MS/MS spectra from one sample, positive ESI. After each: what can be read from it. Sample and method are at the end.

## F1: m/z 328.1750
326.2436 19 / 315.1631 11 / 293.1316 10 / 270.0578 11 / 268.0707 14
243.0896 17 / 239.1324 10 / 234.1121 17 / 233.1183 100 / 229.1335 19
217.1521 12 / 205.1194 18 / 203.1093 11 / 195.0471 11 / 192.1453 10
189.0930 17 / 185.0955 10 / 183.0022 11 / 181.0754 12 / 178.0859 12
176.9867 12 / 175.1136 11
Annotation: Ion formula probably C16H26NO6+. This scan alone may not settle the call. Elutes at 3.4 min.

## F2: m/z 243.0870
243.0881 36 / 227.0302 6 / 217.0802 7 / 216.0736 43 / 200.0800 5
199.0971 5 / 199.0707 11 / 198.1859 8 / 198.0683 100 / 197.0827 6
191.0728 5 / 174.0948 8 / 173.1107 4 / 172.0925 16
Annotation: Ion formula C12H11N4O2+; adduct and structure open. This scan alone may not settle the call. Some main peaks are unassigned, so the spectrum may be mixed. Elutes at 3.5 min.

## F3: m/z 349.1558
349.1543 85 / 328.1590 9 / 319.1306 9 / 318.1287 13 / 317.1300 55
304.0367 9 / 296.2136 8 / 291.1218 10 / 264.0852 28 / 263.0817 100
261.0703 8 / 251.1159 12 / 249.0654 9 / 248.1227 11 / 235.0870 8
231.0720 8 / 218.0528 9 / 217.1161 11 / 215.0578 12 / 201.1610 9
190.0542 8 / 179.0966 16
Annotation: Tentatively Serpentine, COC(=O)C1=COC(C)C2C[n+]3ccc4c([nH]c5ccccc54)c3CC12 (C21H21N2O3, [M]+). Elutes at 4.1 min.

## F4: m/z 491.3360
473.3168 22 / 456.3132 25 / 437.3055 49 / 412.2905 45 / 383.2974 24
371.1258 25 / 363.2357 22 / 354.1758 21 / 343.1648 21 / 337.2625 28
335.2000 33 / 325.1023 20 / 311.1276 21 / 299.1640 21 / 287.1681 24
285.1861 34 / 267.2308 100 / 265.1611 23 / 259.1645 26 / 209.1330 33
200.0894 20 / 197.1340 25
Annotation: Ion formula probably C29H47O6+. Some main peaks are unassigned, so the spectrum may be mixed. Elutes at 4.1 min.

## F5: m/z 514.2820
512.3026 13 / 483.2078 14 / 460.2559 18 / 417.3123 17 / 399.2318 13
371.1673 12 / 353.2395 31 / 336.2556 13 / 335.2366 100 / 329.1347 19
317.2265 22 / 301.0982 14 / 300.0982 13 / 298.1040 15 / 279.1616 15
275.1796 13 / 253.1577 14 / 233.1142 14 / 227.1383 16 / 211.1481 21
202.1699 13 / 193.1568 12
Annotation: Ion formula probably C26H44NO7S+. Class: Steroids and steroid derivatives. (p = 0.80). Elutes at 4.2 min.
Possible structures for C26H43NO7S [M+H]+ (probability): 7-oxo-taurodeoxycholate, CC(CCC(=O)NCCS(=O)(=O)O)C1CCC2C3C(=O)CC4CC(O)CCC4(C)C3CC(O)C12C: 0.14; other: 0.86
Assigned peaks: 211.1481: C16H19+; 253.1577: C18H21O+; 275.1796: C21H23+; 279.1616: C13H27O4S+; 298.1040: C14H18O7+•; 301.0982: C13H19NO5S+•; 317.2265: C24H29+; 335.2366: C24H31O+; 336.2556: C17H38NO3S+

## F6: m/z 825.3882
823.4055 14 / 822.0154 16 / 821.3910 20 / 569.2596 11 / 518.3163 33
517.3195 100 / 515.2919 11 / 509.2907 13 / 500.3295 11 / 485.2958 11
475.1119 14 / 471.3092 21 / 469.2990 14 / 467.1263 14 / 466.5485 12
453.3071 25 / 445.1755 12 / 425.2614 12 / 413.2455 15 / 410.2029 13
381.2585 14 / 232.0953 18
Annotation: Ion formula probably C41H61O17+. (p = 0.57). Elutes at 4.2 min.
Assigned peaks: 381.2585: C29H33+; 410.2029: C32H26+•; 413.2455: C29H33O2+; 453.3071: C22H45O9+; 469.2990: C22H45O10+; 471.3092: C29H43O5+; 485.2958: C22H45O11+; 500.3295: C34H44O3+•; 509.2907: C31H41O6+; 517.3195: C23H49O12+; 569.2596: C28H41O12+

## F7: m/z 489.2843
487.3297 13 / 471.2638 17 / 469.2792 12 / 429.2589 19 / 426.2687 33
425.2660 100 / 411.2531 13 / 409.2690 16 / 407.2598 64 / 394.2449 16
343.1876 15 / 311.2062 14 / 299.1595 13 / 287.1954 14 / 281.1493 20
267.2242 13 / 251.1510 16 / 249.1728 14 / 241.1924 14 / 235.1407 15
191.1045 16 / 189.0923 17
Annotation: Mass differences fit HF to 469.2792. Elutes at 4.5 min.

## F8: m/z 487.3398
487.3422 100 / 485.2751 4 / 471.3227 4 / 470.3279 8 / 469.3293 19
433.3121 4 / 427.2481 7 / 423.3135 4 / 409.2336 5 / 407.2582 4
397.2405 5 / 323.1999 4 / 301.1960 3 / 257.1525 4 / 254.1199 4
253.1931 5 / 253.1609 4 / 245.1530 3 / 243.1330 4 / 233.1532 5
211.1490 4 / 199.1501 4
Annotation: Ion formula probably C30H47O5+. This scan alone may not settle the call. Elutes at 4.5 min.

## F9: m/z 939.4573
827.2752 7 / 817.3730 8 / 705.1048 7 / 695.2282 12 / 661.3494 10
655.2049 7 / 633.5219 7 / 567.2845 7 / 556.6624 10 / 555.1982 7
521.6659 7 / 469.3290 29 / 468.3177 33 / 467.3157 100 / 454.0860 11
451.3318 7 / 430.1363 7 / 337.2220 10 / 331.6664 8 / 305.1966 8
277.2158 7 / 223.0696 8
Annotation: Ion formula probably C47H71O19+. (p = 0.57). Elutes at 4.5 min.
Assigned peaks: 277.2158: C18H29O2+; 305.1966: C15H29O6+; 337.2220: C16H33O7+; 467.3157: C30H43O4+; 469.3290: C30H45O4+; 567.2845: C22H47O16+; 655.2049: C26H39O19+

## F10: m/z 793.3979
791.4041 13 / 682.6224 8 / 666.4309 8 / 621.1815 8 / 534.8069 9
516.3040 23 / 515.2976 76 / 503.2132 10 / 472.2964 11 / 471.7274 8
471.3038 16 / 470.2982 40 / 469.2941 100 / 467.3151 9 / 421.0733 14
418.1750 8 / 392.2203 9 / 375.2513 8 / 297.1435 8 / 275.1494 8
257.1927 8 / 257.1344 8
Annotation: Ion formula probably C39H62NaO15+. (p = 0.60). Elutes at 4.5 min.
Assigned peaks: 275.1494: C13H23O6+; 421.0733: C17H18NaO11+; 467.3151: C30H43O4+; 503.2132: C23H35O12+

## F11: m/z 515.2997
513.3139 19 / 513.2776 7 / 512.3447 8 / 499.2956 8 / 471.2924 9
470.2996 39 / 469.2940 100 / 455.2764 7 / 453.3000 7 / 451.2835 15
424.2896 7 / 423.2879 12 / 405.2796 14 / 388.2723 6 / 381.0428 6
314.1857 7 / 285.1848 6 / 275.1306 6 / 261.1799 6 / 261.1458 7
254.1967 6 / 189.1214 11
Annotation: Ion C30H43O7+, likely [M+H]+ of C30H42O7; structure open. (p = 0.74). Elutes at 4.7 min.
Assigned peaks: 285.1848: C19H25O2+; 405.2796: C28H37O2+; 423.2879: C28H39O3+ (loss of C2H4O4); 451.2835: C29H39O4+ (loss of CH2O2 + H2O); 453.3000: C29H41O4+ (loss of CH2O3); 469.2940: C29H41O5+ (loss of CH2O2)

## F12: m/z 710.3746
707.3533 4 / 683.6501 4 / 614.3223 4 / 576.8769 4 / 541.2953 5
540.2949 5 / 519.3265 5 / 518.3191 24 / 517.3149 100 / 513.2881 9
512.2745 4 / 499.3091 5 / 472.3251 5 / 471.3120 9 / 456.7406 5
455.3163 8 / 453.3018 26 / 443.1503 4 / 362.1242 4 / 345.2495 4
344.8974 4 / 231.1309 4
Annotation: Ion C36H56NO13+, likely [M+NH4]+ of C36H52O13; structure open. (p = 0.80). Elutes at 4.8 min.
Assigned peaks: 455.3163: C29H43O4+; 471.3120: C29H43O5+; 472.3251: C25H46NO7+; 499.3091: C23H47O11+; 513.2881: C23H45O12+; 517.3149: C30H45O7+

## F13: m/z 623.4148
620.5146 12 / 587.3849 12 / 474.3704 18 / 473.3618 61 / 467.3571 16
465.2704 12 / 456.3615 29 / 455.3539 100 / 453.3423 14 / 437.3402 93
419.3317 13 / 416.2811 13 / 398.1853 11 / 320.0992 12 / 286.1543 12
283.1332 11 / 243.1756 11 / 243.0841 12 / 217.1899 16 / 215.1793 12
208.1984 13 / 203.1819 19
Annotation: Ion formula C35H59O9+; adduct and structure open. Elutes at 4.8 min.

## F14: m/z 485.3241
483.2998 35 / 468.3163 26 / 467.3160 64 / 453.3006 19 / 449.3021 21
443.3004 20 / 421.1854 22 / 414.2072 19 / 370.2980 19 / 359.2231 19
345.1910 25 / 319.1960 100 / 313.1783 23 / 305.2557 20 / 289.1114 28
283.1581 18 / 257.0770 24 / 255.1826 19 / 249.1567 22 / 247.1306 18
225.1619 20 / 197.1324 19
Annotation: Mass differences fit 2 H2O to 449.3021. Elutes at 4.8 min.

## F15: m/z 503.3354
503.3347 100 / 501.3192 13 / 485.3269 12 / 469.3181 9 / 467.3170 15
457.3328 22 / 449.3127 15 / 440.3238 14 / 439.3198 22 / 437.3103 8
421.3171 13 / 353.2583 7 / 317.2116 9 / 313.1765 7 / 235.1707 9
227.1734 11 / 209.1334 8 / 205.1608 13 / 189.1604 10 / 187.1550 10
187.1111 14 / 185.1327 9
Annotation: Ion formula C30H47O6+; adduct and structure open. Elutes at 4.9 min.

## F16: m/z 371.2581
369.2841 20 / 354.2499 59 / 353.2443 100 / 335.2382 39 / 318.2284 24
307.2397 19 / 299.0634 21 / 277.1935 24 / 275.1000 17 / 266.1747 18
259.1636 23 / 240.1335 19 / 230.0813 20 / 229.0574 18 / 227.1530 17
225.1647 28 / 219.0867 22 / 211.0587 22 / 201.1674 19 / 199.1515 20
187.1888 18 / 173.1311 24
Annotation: Ion formula probably C24H35O3+. Some main peaks are unassigned, so the spectrum may be mixed. Elutes at 5.0 min.

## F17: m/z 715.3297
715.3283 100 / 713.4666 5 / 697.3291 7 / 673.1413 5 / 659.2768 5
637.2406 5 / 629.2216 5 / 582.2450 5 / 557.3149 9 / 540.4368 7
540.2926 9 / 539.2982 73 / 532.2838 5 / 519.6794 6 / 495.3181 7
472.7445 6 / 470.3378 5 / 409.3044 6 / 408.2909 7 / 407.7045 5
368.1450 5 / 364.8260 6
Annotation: Ion formula probably C36H52NaO13+. (p = 0.57). Elutes at 5.1 min.
Assigned peaks: 495.3181: C24H47O10+; 539.2982: C30H44NaO7+; 629.2216: C30H38NaO13+ (loss of C6H14); 715.3283: precursor

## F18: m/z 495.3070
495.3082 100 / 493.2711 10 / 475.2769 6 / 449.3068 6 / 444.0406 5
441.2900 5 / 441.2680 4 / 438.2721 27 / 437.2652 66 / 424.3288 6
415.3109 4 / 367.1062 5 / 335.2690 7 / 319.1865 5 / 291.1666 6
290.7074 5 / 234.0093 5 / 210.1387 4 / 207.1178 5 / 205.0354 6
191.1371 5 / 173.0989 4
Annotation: Ion formula probably C29H44NaO5+. (p = 0.54). Elutes at 5.1 min.
Assigned peaks: 319.1865: C17H28NaO4+; 437.2652: C26H38NaO4+ (loss of C3H6O); 438.2721: C26H39NaO4+•; 495.3082: precursor

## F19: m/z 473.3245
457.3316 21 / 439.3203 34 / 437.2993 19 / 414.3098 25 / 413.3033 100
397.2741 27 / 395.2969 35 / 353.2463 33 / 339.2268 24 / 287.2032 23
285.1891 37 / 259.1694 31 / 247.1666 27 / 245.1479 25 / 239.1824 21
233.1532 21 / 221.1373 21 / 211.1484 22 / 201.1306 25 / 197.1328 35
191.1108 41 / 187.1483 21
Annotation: Ion formula probably C29H45O5+. This ion alone may not settle the call. Elutes at 5.1 min.

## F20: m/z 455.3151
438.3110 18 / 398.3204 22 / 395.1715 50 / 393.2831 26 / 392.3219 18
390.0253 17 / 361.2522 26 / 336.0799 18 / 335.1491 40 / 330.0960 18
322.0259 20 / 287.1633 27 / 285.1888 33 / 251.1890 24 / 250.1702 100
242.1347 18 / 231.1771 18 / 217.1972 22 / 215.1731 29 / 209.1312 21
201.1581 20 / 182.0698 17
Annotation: Ion formula probably C29H43O4+. Some main peaks are unassigned, so the spectrum may be mixed. Elutes at 5.1 min.

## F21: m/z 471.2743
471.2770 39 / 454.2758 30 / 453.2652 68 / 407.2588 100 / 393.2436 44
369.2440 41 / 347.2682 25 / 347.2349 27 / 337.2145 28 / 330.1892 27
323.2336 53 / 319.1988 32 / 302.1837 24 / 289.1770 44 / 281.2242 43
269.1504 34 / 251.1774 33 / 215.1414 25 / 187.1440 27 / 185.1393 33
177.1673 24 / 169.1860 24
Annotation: Mass differences fit H2O to 453.2652, CH2O2 + H2O to 407.2588. Elutes at 5.2 min.

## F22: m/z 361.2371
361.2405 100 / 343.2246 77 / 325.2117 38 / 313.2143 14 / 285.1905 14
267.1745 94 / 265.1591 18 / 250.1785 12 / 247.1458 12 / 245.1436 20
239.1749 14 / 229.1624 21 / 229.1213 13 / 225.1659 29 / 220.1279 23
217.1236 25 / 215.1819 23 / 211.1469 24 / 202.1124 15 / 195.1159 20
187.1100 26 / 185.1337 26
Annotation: Unknown. Elutes at 5.2 min.

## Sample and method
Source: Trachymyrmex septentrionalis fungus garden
Acquired on: maXis
Sample: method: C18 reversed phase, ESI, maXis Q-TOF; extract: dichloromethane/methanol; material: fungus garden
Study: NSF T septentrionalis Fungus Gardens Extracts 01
